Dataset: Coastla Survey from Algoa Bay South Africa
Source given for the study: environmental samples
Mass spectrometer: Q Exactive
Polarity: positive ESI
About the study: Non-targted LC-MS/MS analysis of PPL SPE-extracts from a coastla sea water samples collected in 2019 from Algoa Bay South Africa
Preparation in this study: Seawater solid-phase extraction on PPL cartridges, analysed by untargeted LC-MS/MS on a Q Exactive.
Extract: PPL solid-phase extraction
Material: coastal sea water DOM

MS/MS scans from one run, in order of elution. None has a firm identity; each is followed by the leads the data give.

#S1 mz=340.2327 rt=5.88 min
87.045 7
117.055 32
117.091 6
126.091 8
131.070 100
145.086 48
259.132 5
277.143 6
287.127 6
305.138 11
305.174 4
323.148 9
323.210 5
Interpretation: Ion C15H34NO7+, likely [M+NH4]+ of C15H30O7; structure open. Confidence 0.86.
Peaks: 87.045 = C4H7O2+ | 117.055 = C5H9O3+ | 117.091 = C6H13O2+ | 131.070 = C6H11O3+ | 145.086 = C7H13O3+

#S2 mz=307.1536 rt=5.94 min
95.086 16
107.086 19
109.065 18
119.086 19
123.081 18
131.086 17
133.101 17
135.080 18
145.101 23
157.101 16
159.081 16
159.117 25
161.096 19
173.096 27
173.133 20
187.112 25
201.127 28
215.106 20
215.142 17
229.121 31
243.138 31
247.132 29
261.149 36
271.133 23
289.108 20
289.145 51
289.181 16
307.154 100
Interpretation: Composition C17H23O5+; not identified further. Confidence 1.00.
Peaks: 95.086 = C7H11+ | 107.086 = C8H11+ | 109.065 = C7H9O+ | 119.086 = C9H11+ | 123.081 = C8H11O+ | 131.086 = C10H11+ | 145.101 = C11H13+ | 157.101 = C12H13+ | 159.081 = C11H11O+ | 159.117 = C12H15+ | 161.096 = C11H13O+ | 173.096 = C12H13O+ | 173.133 = C13H17+ | 187.112 = C13H15O+ | 201.127 = C14H17O+ | 215.106 = C14H15O2+ (C3H8O3 lost) | 215.142 = C15H19O+ (C2H4O4 lost) | 243.138 = C16H19O2+ (CH2O2 + H2O lost) | 261.149 = C16H21O3+ (CH2O2 lost) | 271.133 = C17H19O3+ (2 H2O lost) | 307.154 = precursor

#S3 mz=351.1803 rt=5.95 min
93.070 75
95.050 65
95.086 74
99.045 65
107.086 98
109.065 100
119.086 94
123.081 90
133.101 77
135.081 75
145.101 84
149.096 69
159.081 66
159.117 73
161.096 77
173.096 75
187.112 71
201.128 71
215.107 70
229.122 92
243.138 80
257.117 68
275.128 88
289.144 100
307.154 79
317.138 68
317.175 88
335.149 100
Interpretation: Best ion formula, uncertain: C19H27O6+. Confidence 0.84.
Peaks: 93.070 = C7H9+ | 95.050 = C6H7O+ | 95.086 = C7H11+ | 99.045 = C5H7O2+ | 107.086 = C8H11+ | 109.065 = C7H9O+ | 119.086 = C9H11+ | 123.081 = C8H11O+ | 145.101 = C11H13+ | 149.096 = C10H13O+ | 159.081 = C11H11O+ | 159.117 = C12H15+ | 161.096 = C11H13O+ | 173.096 = C12H13O+ | 187.112 = C13H15O+ | 201.128 = C14H17O+ | 215.107 = C14H15O2+ | 229.122 = C15H17O2+ | 243.138 = C16H19O2+ | 257.117 = C16H17O3+ (C3H10O3 lost) | 275.128 = C16H19O4+ (C3H8O2 lost) | 289.144 = C17H21O4+ (C2H6O2 lost) | 307.154 = C17H23O5+ (C2H4O lost) | 317.138 = C18H21O5+ (CH6O lost) | 335.149 = C18H23O6+ (CH4 lost)

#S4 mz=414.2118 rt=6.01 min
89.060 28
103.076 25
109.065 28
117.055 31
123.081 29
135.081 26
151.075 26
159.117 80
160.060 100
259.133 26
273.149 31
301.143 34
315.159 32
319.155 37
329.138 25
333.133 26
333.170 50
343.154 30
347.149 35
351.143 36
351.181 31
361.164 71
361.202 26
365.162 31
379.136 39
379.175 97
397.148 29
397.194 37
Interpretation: Best ion formula, uncertain: C20H32NO8+. Confidence 0.84.
Peaks: 89.060 = C4H9O2+ | 103.076 = C5H11O2+ | 109.065 = C7H9O+ | 117.055 = C5H9O3+ | 123.081 = C8H11O+ | 151.075 = C9H11O2+ | 159.117 = C12H15+ | 160.060 = C6H10NO4+ | 273.149 = C17H21O3+ | 301.143 = C18H21O4+ | 315.159 = C19H23O4+ (CH9NO4 lost) | 319.155 = C18H23O5+ (C2H9NO3 lost) | 329.138 = C19H21O5+ (CH11NO3 lost) | 333.133 = C18H21O6+ (C2H11NO2 lost) | 333.170 = C19H25O5+ (CH7NO3 lost) | 343.154 = C20H23O5+ (H9NO3 lost) | 347.149 = C19H23O6+ (CH9NO2 lost) | 351.143 = C18H23O7+ (C2H9NO lost) | 351.181 = C19H27O6+ (CH5NO2 lost) | 361.164 = C20H25O6+ (2 H2O + NH3 lost) | 379.175 = C20H27O7+ (H2O + NH3 lost)

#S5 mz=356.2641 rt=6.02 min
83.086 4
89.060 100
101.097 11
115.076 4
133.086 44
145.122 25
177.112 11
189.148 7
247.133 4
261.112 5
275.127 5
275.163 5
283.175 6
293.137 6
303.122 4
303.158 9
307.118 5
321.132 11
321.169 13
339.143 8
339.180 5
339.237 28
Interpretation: [M+NH4]+ of C16H34O7; a weak lead is CCCCOCCOCCOCCOCCOCCOCCO or something close to it. Class: Organooxygen compounds. Confidence 0.51.
Structure candidates for C16H34O7 [M+NH4]+, most likely first: CCCCOCCOCCOCCOCCOCCOCCO, p=0.35 | CC(C)COCCOCCOCCOCCOCCOCCO, p=0.03 | something else, p=0.62
Peaks: 83.086 = C6H11+ | 89.060 = C4H9O2+ | 101.097 = C6H13O+ | 115.076 = C6H11O2+ | 145.122 = C8H17O2+ | 177.112 = C8H17O4+ | 189.148 = C10H21O3+ | 283.175 = C12H27O7+ (C4H11N lost) | 339.237 = C16H35O7+ (NH3 lost)

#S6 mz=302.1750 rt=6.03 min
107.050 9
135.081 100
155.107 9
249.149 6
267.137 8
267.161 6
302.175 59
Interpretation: Ion C18H24NO3+, likely [M+NH4]+ of C18H20O3; structure open. Class: Benzene and substituted derivatives. Confidence 0.86.
Peaks: 107.050 = C7H7O+ | 155.107 = C9H15O2+ | 249.149 = C15H21O3+ (C3H3N lost) | 302.175 = precursor

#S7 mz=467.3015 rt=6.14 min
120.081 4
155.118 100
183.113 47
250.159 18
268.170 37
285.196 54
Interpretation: Tentatively CC(C)C(C(=O)NC(Cc1ccccc1)CC(O)C(N)Cc1ccccc1)N1CCCNC1=O (C27H38N4O3, [M+H]+). Class: Carboxylic acids and derivatives. Confidence 0.56.
Structure candidates for C27H38N4O3 [M+H]+, most likely first: CC(C)C(C(=O)NC(Cc1ccccc1)CC(O)C(N)Cc1ccccc1)N1CCCNC1=O, p=0.56 | something else, p=0.44
Peaks: 120.081 = C8H10N+ | 155.118 = C8H15N2O+ | 183.113 = C9H15N2O2+ | 250.159 = C18H20N+ | 268.170 = C18H22NO+ | 285.196 = C18H25N2O+

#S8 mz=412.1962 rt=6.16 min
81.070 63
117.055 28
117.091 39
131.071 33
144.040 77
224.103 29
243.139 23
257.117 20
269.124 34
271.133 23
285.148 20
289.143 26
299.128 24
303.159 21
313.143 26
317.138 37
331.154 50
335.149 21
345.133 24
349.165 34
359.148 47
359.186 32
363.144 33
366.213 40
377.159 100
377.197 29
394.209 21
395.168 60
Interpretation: Ion C20H30NO8+, likely [M+NH4]+ of C20H26O8; structure open. This scan alone may not settle the call. Confidence 0.92.
Peaks: 81.070 = C6H9+ | 117.055 = C5H9O3+ | 117.091 = C6H13O2+ | 131.071 = C6H11O3+ | 269.124 = C10H21O8+ | 271.133 = C17H19O3+ | 285.148 = C18H21O3+ | 289.143 = C17H21O4+ | 299.128 = C18H19O4+ | 303.159 = C18H23O4+ | 313.143 = C19H21O4+ (CH9NO4 lost) | 317.138 = C18H21O5+ (C2H9NO3 lost) | 331.154 = C19H23O5+ (CH7NO3 lost) | 335.149 = C18H23O6+ (C2H7NO2 lost) | 345.133 = C19H21O6+ (CH9NO2 lost) | 349.165 = C19H25O6+ (CH5NO2 lost) | 359.148 = C20H23O6+ (2 H2O + NH3 lost) | 363.144 = C19H23O7+ (CH7NO lost) | 377.159 = C20H25O7+ (H2O + NH3 lost)

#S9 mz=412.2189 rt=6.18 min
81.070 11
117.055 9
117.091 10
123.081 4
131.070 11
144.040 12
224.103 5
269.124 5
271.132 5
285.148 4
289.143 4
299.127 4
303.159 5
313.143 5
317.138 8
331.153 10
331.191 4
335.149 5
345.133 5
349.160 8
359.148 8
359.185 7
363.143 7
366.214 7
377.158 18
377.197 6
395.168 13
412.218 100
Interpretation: Neutral losses: CH2O2 to 366.214. Low-mass fragments fit 131.070 C6H11O3+, 123.081 C8H11O+, 117.091 C6H13O2+, 117.055 C5H9O3+.

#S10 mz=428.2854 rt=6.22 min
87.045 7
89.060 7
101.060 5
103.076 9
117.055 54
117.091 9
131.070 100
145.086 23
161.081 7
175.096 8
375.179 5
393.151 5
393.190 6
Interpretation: Ion C19H42NO9+, likely [M+NH4]+ of C19H38O9; structure open. Confidence 0.83.
Structure candidates for C19H38O9 [M+NH4]+, most likely first: COC(=O)CCOCCOCCOCCOCCOCCOCCOC(C)C, p=0.18 | CCOCCOCCOCCOCCOCCOCCOCCC(=O)OCC, p=0.14 | something else, p=0.68
Peaks: 87.045 = C4H7O2+ | 89.060 = C4H9O2+ | 101.060 = C5H9O2+ | 103.076 = C5H11O2+ | 117.055 = C5H9O3+ | 117.091 = C6H13O2+ | 131.070 = C6H11O3+ | 145.086 = C7H13O3+ | 161.081 = C7H13O4+ | 175.096 = C8H15O4+

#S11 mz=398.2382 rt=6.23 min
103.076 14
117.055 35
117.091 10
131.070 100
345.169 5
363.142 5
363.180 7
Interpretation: Best ion formula, uncertain: C17H36NO9+. Confidence 0.65.
Peaks: 103.076 = C5H11O2+ | 117.055 = C5H9O3+ | 117.091 = C6H13O2+ | 131.070 = C6H11O3+

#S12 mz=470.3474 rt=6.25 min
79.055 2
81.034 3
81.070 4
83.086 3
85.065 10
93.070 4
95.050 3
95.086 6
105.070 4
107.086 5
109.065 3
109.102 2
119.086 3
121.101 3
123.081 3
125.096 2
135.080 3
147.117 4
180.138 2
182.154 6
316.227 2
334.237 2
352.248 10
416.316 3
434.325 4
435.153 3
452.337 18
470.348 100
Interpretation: [M+H]+ of C26H47NO6; a weak lead is CCCCC(O)C(O)C=CC=C(CCCCC1NC(C)CCCC1CC(=O)O)CC(O)CO or something close to it. Confidence 0.51.
Structure candidates for C26H47NO6 [M+H]+, most likely first: CCCCC(O)C(O)C=CC=C(CCCCC1NC(C)CCCC1CC(=O)O)CC(O)CO, p=0.34 | something else, p=0.66
Peaks: 79.055 = C6H7+ | 81.034 = C5H5O+ | 81.070 = C6H9+ | 83.086 = C6H11+ | 85.065 = C5H9O+ | 93.070 = C7H9+ | 95.050 = C6H7O+ | 95.086 = C7H11+ | 105.070 = C8H9+ | 107.086 = C8H11+ | 109.065 = C7H9O+ | 109.102 = C8H13+ | 119.086 = C9H11+ | 123.081 = C8H11O+ | 125.096 = C8H13O+ | 147.117 = C11H15+ | 180.138 = C11H18NO+ | 182.154 = C11H20NO+ | 352.248 = C20H34NO4+ | 416.316 = C26H42NO3+ (3 H2O lost) | 452.337 = C26H46NO5+ (H2O lost) | 470.348 = precursor

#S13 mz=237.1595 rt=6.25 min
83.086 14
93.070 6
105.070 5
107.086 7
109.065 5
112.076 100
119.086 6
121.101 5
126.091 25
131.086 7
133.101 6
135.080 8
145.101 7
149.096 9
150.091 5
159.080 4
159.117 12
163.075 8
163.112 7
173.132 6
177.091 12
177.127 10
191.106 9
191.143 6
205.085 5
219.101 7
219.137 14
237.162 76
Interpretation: Tentative formulas, best first: C13H21N2O2+, score 0.51. If C13H21N2O2+: peaks explained: 191.106 C12H15O2+, 177.127 C12H17O+, 177.091 C11H13O2+, 163.112 C11H15O+, 163.075 C10H11O2+, 159.117 C12H15+, 159.080 C11H11O+, 150.091 C9H12NO+, 149.096 C10H13O+, 145.101 C11H13+, 131.086 C10H11+, 126.091 C7H12NO+, 119.086 C9H11+, 112.076 C6H10NO+, 109.065 C7H9O+, 107.086 C8H11+, 105.070 C8H9+, 93.070 C7H9+, 83.086 C6H11+.

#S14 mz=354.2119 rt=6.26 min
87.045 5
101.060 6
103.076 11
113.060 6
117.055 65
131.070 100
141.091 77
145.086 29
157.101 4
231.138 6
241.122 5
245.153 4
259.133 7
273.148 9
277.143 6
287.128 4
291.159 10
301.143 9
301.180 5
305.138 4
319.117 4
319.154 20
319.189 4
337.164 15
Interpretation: Best ion formula, uncertain: C15H32NO8+. Confidence 0.64.
Peaks: 87.045 = C4H7O2+ | 101.060 = C5H9O2+ | 103.076 = C5H11O2+ | 113.060 = C6H9O2+ | 117.055 = C5H9O3+ | 131.070 = C6H11O3+ | 141.091 = C8H13O2+ | 145.086 = C7H13O3+ | 157.101 = C12H13+

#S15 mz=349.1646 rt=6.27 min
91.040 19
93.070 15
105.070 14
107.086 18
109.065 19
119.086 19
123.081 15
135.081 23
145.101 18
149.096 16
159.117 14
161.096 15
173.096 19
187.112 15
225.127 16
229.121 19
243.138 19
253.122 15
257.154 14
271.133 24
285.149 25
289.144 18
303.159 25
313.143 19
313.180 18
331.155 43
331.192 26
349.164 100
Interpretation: Ion C19H25O6+, likely [M+H]+ of C19H24O6; structure open. Confidence 0.85.
Peaks: 91.040 = C3H7O3+ | 93.070 = C7H9+ | 105.070 = C8H9+ | 107.086 = C8H11+ | 109.065 = C7H9O+ | 119.086 = C9H11+ | 123.081 = C8H11O+ | 145.101 = C11H13+ | 149.096 = C10H13O+ | 159.117 = C12H15+ | 161.096 = C11H13O+ | 173.096 = C12H13O+ | 187.112 = C13H15O+ | 225.127 = C16H17O+ | 243.138 = C16H19O2+ | 253.122 = C17H17O2+ (C2H8O4 lost) | 257.154 = C17H21O2+ (C2H4O4 lost) | 271.133 = C17H19O3+ (C2H6O3 lost) | 285.149 = C18H21O3+ (CH2O2 + H2O lost) | 289.144 = C17H21O4+ (C2H4O2 lost) | 303.159 = C18H23O4+ (CH2O2 lost) | 313.143 = C19H21O4+ (2 H2O lost) | 331.155 = C19H23O5+ (H2O lost) | 349.164 = precursor

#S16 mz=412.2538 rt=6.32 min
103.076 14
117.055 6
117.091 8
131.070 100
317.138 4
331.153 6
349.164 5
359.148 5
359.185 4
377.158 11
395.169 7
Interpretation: Ion C18H38NO9+, likely [M+NH4]+ of C18H34O9; structure open. Confidence 0.90.
Peaks: 103.076 = C5H11O2+ | 117.055 = C5H9O3+ | 117.091 = C6H13O2+ | 131.070 = C6H11O3+

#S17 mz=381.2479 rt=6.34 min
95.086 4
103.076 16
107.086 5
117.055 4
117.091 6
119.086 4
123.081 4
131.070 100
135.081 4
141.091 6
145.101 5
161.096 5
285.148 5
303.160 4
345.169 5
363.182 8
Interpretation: Best ion formula, uncertain: C18H37O8+. Confidence 0.59.
Peaks: 95.086 = C7H11+ | 103.076 = C5H11O2+ | 107.086 = C8H11+ | 117.055 = C5H9O3+ | 117.091 = C6H13O2+ | 119.086 = C9H11+ | 123.081 = C8H11O+ | 131.070 = C6H11O3+ | 141.091 = C8H13O2+ | 145.101 = C11H13+ | 161.096 = C11H13O+

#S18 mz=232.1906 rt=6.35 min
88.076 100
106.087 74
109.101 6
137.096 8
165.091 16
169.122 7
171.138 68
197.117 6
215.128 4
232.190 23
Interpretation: Tentatively N,N-bis(2-hydroxyethyl)octanamide, CCCCCCCC(=O)N(CCO)CCO (C12H25NO3, [M+H]+). Class: Fatty Acyls. Confidence 0.61.
Structure candidates for C12H25NO3 [M+H]+, most likely first: N,N-bis(2-hydroxyethyl)octanamide, CCCCCCCC(=O)N(CCO)CCO, p=0.61 | something else, p=0.39
Peaks: 88.076 = C4H10NO+ | 106.087 = C4H12NO2+ | 109.101 = C8H13+ | 137.096 = C9H13O+ (C3H13NO2 lost) | 169.122 = C10H17O2+ (C2H9NO lost) | 171.138 = C10H19O2+ (C2H7NO lost) | 232.190 = precursor

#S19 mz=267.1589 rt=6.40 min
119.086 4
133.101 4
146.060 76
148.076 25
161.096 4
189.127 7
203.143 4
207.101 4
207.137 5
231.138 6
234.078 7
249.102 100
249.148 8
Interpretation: Composition C15H23O4+; not identified further.
